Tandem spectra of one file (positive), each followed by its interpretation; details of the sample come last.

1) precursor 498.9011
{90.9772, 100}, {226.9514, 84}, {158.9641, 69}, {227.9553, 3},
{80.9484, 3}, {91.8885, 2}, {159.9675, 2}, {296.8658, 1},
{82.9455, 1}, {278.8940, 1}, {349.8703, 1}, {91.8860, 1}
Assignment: Likely salt cluster ion: C7H3O10F6Na6+. Elutes at 8.3 min.

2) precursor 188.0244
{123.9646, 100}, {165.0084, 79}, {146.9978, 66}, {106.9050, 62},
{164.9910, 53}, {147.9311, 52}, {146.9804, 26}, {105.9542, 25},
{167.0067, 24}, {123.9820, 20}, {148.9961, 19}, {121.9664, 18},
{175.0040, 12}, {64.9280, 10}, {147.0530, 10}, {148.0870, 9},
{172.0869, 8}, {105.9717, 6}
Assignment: No confident formula. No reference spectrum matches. Elutes at 8.2 min.

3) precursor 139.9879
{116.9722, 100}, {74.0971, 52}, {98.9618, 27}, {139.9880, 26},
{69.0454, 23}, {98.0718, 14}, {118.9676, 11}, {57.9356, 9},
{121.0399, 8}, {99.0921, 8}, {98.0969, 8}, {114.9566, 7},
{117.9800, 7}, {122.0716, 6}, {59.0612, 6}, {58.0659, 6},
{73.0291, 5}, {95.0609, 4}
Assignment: Likely nickel adduct ion: NiC4H6N2+. Elutes at 8.2 min.

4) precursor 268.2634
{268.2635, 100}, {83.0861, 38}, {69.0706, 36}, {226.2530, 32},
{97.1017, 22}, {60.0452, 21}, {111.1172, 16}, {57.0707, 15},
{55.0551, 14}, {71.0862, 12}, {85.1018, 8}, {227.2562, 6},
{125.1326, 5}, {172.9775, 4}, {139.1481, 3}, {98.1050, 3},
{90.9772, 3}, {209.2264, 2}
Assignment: Ion formula probably C17H34NO+. Elutes at 8.3 min.
Peak assignments: m/z 268.2635 C17H34NO+ (precursor); m/z 226.2530 C15H32N+ (loss of C2H2O); m/z 209.2264 C15H29+ (loss of C2H5NO); m/z 139.1481 C10H19+; m/z 125.1326 C9H17+; m/z 111.1172 C8H15+; m/z 97.1017 C7H13+; m/z 85.1018 C6H13+; m/z 83.0861 C6H11+; m/z 71.0862 C5H11+; m/z 69.0706 C5H9+; m/z 60.0452 C2H6NO+; m/z 57.0707 C4H9+; m/z 55.0551 C4H7+

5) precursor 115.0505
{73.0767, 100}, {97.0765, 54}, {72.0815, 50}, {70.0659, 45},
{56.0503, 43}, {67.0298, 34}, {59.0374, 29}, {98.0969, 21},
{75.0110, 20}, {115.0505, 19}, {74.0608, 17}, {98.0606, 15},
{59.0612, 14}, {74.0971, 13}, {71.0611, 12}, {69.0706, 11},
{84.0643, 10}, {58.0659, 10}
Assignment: Ion formula probably C4H7N2O2+. This spectrum alone may not be enough to confirm it. Some main peaks are unassigned, so the spectrum may be mixed. Elutes at 8.1 min.

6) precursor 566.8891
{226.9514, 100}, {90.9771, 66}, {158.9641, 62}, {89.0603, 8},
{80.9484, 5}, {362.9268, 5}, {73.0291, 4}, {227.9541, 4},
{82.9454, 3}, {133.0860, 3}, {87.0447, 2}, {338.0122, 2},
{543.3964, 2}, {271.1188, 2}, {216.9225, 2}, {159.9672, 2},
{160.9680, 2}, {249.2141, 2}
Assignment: Reads as inorganic or metal-containing ion. Elutes at 8.3 min.

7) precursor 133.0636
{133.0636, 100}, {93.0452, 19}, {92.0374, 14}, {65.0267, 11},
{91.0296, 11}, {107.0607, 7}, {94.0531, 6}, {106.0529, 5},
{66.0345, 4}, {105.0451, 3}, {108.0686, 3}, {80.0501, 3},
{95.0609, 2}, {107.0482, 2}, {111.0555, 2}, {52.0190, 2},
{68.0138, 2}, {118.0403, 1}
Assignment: Neutral losses: HCN to 106.0529. No confident formula. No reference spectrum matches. Elutes at 8.1 min.

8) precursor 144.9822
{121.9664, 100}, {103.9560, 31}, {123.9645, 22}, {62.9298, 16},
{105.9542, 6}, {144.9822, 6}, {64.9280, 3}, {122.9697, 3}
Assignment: Reads as inorganic or metal-containing ion. Elutes at 8.2 min.

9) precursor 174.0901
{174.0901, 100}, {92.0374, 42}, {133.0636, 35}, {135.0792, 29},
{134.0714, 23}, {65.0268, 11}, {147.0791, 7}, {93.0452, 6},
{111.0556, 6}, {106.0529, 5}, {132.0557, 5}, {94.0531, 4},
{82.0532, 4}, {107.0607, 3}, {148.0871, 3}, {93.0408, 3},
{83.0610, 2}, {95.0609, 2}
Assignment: Neutral losses: HCN to 147.0791. No confident formula. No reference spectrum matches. Elutes at 8.2 min.

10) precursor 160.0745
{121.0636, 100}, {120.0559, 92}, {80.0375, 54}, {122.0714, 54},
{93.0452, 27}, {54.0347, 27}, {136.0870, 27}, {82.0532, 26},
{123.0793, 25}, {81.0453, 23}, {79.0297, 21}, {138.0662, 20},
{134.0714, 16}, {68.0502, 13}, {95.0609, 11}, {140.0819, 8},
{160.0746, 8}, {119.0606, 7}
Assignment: No confident formula. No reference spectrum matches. Elutes at 8.1 min.

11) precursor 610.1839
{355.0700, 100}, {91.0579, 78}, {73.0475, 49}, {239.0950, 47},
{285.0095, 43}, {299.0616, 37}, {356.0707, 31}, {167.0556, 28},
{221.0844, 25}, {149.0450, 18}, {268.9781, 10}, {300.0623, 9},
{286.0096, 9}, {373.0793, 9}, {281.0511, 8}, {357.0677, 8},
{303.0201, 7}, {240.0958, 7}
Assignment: Reads as siloxane background ion. Elutes at 8.1 min.

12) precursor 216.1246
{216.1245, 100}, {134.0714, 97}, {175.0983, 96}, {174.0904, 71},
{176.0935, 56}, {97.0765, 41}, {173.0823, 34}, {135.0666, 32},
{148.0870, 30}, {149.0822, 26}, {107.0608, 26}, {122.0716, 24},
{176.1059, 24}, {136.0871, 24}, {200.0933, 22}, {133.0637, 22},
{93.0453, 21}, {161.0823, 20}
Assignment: Composition C11H14N5+; not identified further. This scan alone may not settle the call. Elutes at 8.0 min.
Peak assignments: m/z 216.1245 C11H14N5+ (precursor); m/z 200.0933 C10H10N5+ (loss of CH4); m/z 176.1059 C9H12N4+•; m/z 176.0935 C8H10N5+ (loss of C3H4); m/z 175.0983 C9H11N4+ (loss of C2H3N); m/z 174.0904 C9H10N4+•; m/z 173.0823 C9H9N4+ (loss of C2H5N); m/z 161.0823 C8H9N4+ (loss of C3H5N); m/z 149.0822 C7H9N4+ (loss of C4H5N); m/z 148.0870 C8H10N3+ (loss of C3H4N2); m/z 136.0871 C7H10N3+ (loss of C4H4N2); m/z 135.0666 C6H7N4+ (loss of C5H7N); m/z 134.0714 C7H8N3+ (loss of C4H6N2); m/z 133.0637 C7H7N3+•; m/z 122.0716 C6H8N3+ (loss of C5H6N2); m/z 107.0608 C6H7N2+; m/z 97.0765 C5H9N2+; m/z 93.0453 C5H5N2+

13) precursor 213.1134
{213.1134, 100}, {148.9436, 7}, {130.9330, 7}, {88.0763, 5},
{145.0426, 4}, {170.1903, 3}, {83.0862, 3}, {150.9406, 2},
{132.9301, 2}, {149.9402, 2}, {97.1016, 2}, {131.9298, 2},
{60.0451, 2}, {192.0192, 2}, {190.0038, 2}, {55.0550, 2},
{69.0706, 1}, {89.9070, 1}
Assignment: Ion formula probably C12H13N4+. Another ion of the same compound would help confirm this. Elutes at 8.3 min.

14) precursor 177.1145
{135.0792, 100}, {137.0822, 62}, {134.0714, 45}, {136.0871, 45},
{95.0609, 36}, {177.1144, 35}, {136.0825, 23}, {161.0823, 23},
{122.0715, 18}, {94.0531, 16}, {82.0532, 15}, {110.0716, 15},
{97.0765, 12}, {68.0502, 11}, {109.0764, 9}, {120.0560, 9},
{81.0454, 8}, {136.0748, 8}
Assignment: No confident formula. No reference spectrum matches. Elutes at 8.0 min.

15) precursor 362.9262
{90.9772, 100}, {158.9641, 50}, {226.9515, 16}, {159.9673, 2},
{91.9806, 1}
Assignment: Likely salt cluster ion: C5H5O10Na6+. Elutes at 8.2 min.

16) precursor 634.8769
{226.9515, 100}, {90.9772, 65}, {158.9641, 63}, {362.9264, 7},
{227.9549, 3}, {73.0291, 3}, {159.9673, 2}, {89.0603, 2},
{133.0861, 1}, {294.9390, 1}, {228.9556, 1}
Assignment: Reads as inorganic or metal-containing ion. Elutes at 8.2 min.

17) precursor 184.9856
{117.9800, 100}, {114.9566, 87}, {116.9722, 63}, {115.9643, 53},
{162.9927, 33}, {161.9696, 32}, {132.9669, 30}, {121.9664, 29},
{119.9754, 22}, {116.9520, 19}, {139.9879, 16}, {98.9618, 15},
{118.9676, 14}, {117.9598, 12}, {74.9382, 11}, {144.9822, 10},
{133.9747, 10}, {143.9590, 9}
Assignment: Reads as inorganic or metal-containing ion. This scan alone may not settle the call. Elutes at 8.3 min.

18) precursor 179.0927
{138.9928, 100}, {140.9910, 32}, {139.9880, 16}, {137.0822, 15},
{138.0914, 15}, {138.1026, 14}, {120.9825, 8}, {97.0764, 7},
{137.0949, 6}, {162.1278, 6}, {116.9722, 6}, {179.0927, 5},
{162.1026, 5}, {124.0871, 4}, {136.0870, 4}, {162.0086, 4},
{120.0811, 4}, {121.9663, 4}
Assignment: Composition C8H11N4O+; not identified further. This scan alone may not settle the call. Some main peaks are unassigned, so the spectrum may be mixed. Elutes at 8.2 min.

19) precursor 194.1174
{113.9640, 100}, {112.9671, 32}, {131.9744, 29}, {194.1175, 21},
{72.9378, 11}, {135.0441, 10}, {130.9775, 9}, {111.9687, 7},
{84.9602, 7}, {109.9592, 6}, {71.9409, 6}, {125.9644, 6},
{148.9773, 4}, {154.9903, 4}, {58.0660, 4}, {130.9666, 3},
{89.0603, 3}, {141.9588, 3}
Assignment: Ion formula probably C11H16NO2+. This scan alone may not settle the call. Some main peaks are unassigned, so the spectrum may be mixed. Elutes at 8.3 min.

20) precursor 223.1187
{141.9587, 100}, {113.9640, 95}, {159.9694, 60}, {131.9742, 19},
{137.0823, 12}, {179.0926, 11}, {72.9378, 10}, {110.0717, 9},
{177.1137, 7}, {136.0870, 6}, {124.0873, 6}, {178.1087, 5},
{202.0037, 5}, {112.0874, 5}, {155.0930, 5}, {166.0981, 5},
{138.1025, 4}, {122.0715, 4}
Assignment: No confident formula. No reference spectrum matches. Elutes at 8.1 min.

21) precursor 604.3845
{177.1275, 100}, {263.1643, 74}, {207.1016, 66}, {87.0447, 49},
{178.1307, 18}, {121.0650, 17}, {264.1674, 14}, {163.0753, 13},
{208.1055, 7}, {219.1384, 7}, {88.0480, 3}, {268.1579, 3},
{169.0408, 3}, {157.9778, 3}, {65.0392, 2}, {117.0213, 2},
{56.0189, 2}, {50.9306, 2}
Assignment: Likely Cc1cc(CCC(=O)OCCOCCOCCOC(=O)CCc2cc(C)c(O)c(C(C)(C)C)c2)cc(C(C)(C)C)c1O (C34H50O8, [M+NH4]+). Class: Benzene and substituted derivatives. Elutes at 8.1 min.
Chance of each structure for C34H50O8 [M+NH4]+: Cc1cc(CCC(=O)OCCOCCOCCOC(=O)CCc2cc(C)c(O)c(C(C)(C)C)c2)cc(C(C)(C)C)c1O, p=0.85; not listed, p=0.15
Peak assignments: m/z 263.1643 C16H23O3+ (piece *CCOC(=O)CCc1cc(C)c(O)c(C(C)(C)C)c1); m/z 219.1384 C14H19O2+ (piece *C(=O)CCc1cc(C)c(O)c(C(C)(C)C)c1); m/z 207.1016 C12H15O3+; m/z 177.1275 C12H17O+ (piece *Cc1cc(C)c(O)c(C(C)(C)C)c1); m/z 163.0753 C10H11O2+; m/z 121.0650 C8H9O+; m/z 87.0447 C4H7O2+

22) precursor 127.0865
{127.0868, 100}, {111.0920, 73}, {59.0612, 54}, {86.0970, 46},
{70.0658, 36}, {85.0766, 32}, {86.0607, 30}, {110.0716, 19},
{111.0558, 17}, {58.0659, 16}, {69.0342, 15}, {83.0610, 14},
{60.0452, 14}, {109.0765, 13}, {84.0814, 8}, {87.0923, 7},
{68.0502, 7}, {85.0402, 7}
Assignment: Composition C6H11N2O+; not identified further. Elutes at 8.2 min.
Peak assignments: m/z 127.0868 C6H11N2O+ (precursor); m/z 111.0558 C5H7N2O+ (loss of CH4); m/z 109.0765 C6H9N2+ (loss of H2O); m/z 86.0607 C4H8NO+ (loss of C2H3N); m/z 85.0766 C4H9N2+ (loss of C2H2O); m/z 85.0402 C3H5N2O+ (loss of C3H6); m/z 84.0814 C5H10N+ (loss of HNCO); m/z 83.0610 C4H7N2+ (loss of C2H4O); m/z 70.0658 C4H8N+ (loss of C2H3NO); m/z 69.0342 C4H5O+ (loss of C2H6N2); m/z 68.0502 C4H6N+ (loss of C2H5NO); m/z 60.0452 C2H6NO+ (loss of C4H5N); m/z 59.0612 C2H7N2+ (loss of C4H4O); m/z 58.0659 C3H8N+ (loss of C3H3NO)

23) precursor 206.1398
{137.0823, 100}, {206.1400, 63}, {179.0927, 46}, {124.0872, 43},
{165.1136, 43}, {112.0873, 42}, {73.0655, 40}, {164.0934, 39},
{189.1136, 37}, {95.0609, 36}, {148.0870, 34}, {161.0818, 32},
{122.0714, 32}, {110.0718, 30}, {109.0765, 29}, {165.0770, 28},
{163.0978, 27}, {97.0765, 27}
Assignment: Ion formula probably C10H16N5+. Elutes at 8.0 min.
Peak assignments: m/z 206.1400 C10H16N5+ (precursor); m/z 189.1136 C10H13N4+ (loss of NH3); m/z 165.1136 C8H13N4+ (loss of C2H3N); m/z 164.0934 C7H10N5+ (loss of C3H6); m/z 163.0978 C8H11N4+ (loss of C2H5N); m/z 161.0818 C8H9N4+ (loss of C2H7N); m/z 148.0870 C8H10N3+ (loss of C2H6N2); m/z 137.0823 C6H9N4+ (loss of C4H7N); m/z 124.0872 C6H10N3+ (loss of C4H6N2); m/z 122.0714 C6H8N3+ (loss of C4H8N2); m/z 112.0873 C5H10N3+ (loss of C5H6N2); m/z 110.0718 C5H8N3+ (loss of C5H8N2); m/z 109.0765 C6H9N2+ (loss of C4H7N3); m/z 97.0765 C5H9N2+; m/z 95.0609 C5H7N2+

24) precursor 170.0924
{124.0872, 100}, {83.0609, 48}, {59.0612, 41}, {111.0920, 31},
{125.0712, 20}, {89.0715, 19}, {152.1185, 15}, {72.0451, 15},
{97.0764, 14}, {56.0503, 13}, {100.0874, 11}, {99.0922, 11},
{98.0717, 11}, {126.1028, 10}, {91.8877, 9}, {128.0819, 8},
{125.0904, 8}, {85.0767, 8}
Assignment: C7H12N3O2+; most likely C7H11N3O2 as [M+H]+. No structure assigned. Elutes at 8.1 min.
Chance of each structure: 1-Methyl-L-histidine, Cn1cnc(CC(N)C(=O)O)c1 as [M+H]+, p=0.06; 3-methylhistidine, C[n+]1c[nH]cc1CC(N)C(=O)O as [M+H]+, p=0.06; 2-(1H-imidazol-5-ylmethylamino)propanoic acid, CC(NCc1cnc[nH]1)C(=O)O as [M+H]+, p=0.04; not listed, p=0.84
Peak assignments: m/z 128.0819 C5H10N3O+ (loss of C2H2O); m/z 126.1028 C6H12N3+ (loss of CO2); m/z 125.0712 C6H9N2O+ (loss of CH3NO); m/z 124.0872 C6H10N3+ (loss of CH2O2); m/z 111.0920 C6H11N2+ (loss of CHNO2); m/z 100.0874 C4H10N3+ (loss of C3H2O2); m/z 99.0922 C5H11N2+ (loss of C2HNO2); m/z 98.0717 C4H8N3+ (loss of C3H4O2); m/z 97.0764 C5H9N2+ (loss of C2H3NO2); m/z 89.0715 C3H9N2O+ (loss of C4H3NO); m/z 85.0767 C4H9N2+ (loss of C3H3NO2); m/z 83.0609 C4H7N2+ (loss of C3H5NO2); m/z 72.0451 C3H6NO+ (loss of C4H6N2O); m/z 59.0612 C2H7N2+; m/z 56.0503 C3H6N+

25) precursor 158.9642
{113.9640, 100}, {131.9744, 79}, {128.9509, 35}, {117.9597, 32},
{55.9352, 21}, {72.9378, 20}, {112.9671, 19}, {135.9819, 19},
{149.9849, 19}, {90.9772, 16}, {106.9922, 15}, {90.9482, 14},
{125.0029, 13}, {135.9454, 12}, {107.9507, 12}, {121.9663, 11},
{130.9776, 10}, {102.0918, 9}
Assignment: Reads as inorganic or metal-containing ion. Elutes at 8.3 min.

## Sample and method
Mass spectrometer: Q Exactive
Study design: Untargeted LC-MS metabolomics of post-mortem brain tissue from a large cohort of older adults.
Run type: blank
Study: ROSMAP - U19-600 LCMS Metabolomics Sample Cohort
